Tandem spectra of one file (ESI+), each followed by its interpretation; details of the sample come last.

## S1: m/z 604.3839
[604.3822, 3] C34H54NO8+ precursor
[532.2983, 1]
[531.2955, 2]
[525.2739, 1]
[481.2924, 1]
[476.2334, 3]
[475.2305, 11] C26H35O8+ loss of C8H19N
[369.1646, 1]
[314.1641, 2]
[313.1669, 1]
[264.1674, 23]
[263.1642, 100] C16H23O3+ (*CCOC(=O)CCc1cc(C)c(O)c(C(C)(C)C)c1)
[223.1226, 1]
[219.1396, 1]
[208.1043, 10]
[207.1012, 63] C12H15O3+
[178.1302, 3]
[177.1271, 16] C12H17O+ (*Cc1cc(C)c(O)c(C(C)(C)C)c1)
[163.0746, 3]
[133.0859, 1]
[121.0653, 2]
[89.0590, 1]
[89.0473, 3]
[87.0440, 11] C4H7O2+
Annotation?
Likely Cc1cc(CCC(=O)OCCOCCOCCOC(=O)CCc2cc(C)c(O)c(C(C)(C)C)c2)cc(C(C)(C)C)c1O (C34H50O8, [M+NH4]+). Confidence 0.74. It comes off at 7.0 min.
Chance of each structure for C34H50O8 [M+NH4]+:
  Cc1cc(CCC(=O)OCCOCCOCCOC(=O)CCc2cc(C)c(O)c(C(C)(C)C)c2)cc(C(C)(C)C)c1O 74%
  Cc1cc(O)c(C(C)(C)C)cc1CCC(=O)OCCOCCOCCOC(=O)CCc1cc(C(C)(C)C)c(O)cc1C 5%
  not listed 21%

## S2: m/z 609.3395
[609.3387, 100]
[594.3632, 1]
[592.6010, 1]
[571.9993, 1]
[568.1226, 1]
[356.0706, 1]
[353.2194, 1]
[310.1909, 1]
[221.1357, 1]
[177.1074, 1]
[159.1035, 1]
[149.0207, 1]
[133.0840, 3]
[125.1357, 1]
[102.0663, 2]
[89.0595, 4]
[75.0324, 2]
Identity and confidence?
The ion is C34H50NaO8+. This ion alone may not settle the call. It comes off at 7.3 min.

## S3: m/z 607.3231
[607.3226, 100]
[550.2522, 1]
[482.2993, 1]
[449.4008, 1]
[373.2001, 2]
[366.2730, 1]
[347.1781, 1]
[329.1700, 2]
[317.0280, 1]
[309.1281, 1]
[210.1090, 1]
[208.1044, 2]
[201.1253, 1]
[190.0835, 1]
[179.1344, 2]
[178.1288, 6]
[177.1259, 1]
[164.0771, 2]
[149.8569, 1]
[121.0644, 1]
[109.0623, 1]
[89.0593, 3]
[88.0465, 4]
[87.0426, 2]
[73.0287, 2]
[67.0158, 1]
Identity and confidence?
Tentative composition C34H48NaO8+. This ion alone may not settle the call. It comes off at 5.4 min.

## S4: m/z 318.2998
[318.2998, 100] C18H40NO3+ precursor
[303.1364, 2]
[301.1495, 1]
[300.2886, 7] C18H38NO2+ loss of H2O
[290.1420, 2]
[274.2742, 1]
[257.2679, 9]
[256.2628, 52] C16H34NO+ loss of C2H6O2
[233.2231, 2]
[201.1647, 1]
[199.1459, 4]
[199.1300, 3]
[189.0585, 6]
[176.1526, 6]
[173.1324, 3]
[171.9643, 1]
[165.0458, 5]
[140.1173, 1]
[133.1071, 3]
[133.0686, 1]
[132.1032, 1]
[131.0831, 2]
[123.0805, 1]
[119.0842, 2]
[102.0916, 4] C5H12NO+
[88.0750, 5] C4H10NO+
[88.0526, 2]
[57.0718, 6]
Annotation?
Likely formula C18H39NO3 ([M+H]+, ion C18H40NO3+). Confidence 0.80. It comes off at 7.7 min.

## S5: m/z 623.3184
[623.3157, 100] C34H48NaO9+ precursor
[588.3312, 5]
[585.3265, 3]
[584.0279, 3]
[583.0817, 2]
[579.2645, 3]
[578.3344, 5]
[571.3351, 2]
[569.2324, 2]
[535.7503, 5]
[520.3228, 5]
[439.2277, 4] C21H36NaO8+ loss of C13H12O
[433.2983, 1]
[419.2249, 6] C18H36NaO9+
[350.1984, 9]
[324.1950, 4]
[283.1722, 2]
[278.1400, 5]
[234.1457, 9]
[232.1325, 4]
[228.1362, 4]
[186.0764, 3]
[177.1115, 9]
[168.1054, 11]
[161.0780, 8]
[135.1158, 4] C10H15+
[132.9832, 6]
[89.0590, 16]
[87.0449, 13] C4H7O2+
[67.0158, 8] C2H4NaO+
Best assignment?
Tentative composition C34H48NaO9+. A better scan would help confirm this. Confidence 0.73. It comes off at 6.0 min.

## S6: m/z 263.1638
[205.0971, 1]
[177.1286, 15]
[162.0990, 11]
[161.2045, 1]
[161.0958, 100] C11H13O+ loss of C5H10O2
[159.1127, 3]
[147.0790, 9]
[147.0199, 3]
[146.0715, 8]
[145.0650, 10] C10H9O+ loss of C6H14O2
[139.0218, 3]
[138.9639, 1]
[134.0703, 6]
[133.0994, 12]
[133.0632, 32]
[131.1065, 1]
[131.0841, 13]
[119.0857, 3]
[119.0477, 3]
[117.0711, 2]
[116.0597, 5]
[106.0747, 5]
[105.0695, 58] C8H9+ loss of C8H14O3
[103.0543, 12] C8H7+ loss of C8H16O3
[91.0528, 8]
[87.0421, 7]
[79.0533, 8] C6H7+ loss of C10H16O3
[77.0370, 2]
[73.0284, 4]
[69.0335, 5] C4H5O+ loss of C12H18O2
[67.0531, 5]
[55.0541, 6] C4H7+
[55.0210, 2]
What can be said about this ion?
The ion is C16H23O3+. A better scan would help confirm this. Confidence 0.96. It comes off at 5.4 min.

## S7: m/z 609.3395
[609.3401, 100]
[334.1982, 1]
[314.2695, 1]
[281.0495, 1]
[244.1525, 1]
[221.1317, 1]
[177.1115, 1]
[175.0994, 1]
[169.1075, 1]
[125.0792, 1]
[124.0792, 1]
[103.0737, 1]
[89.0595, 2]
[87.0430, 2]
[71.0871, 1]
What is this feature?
Tentative composition C34H50NaO8+. A better scan would help confirm this. It comes off at 5.9 min.

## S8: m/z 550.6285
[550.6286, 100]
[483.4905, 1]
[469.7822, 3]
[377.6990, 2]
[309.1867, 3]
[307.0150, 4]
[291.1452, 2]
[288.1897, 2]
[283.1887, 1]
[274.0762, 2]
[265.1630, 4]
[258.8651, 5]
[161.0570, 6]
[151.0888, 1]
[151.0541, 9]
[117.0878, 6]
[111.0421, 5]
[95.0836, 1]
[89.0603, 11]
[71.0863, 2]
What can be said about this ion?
Tentative composition C38H80N+. It comes off at 6.0 min.

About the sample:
MS platform: 6545 Q-TOF LC/MS
Study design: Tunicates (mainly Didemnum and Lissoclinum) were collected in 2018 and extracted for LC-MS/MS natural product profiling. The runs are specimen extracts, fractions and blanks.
Run type: blank
Method: Agilent 6545 Q-TOF LC/MS
Title: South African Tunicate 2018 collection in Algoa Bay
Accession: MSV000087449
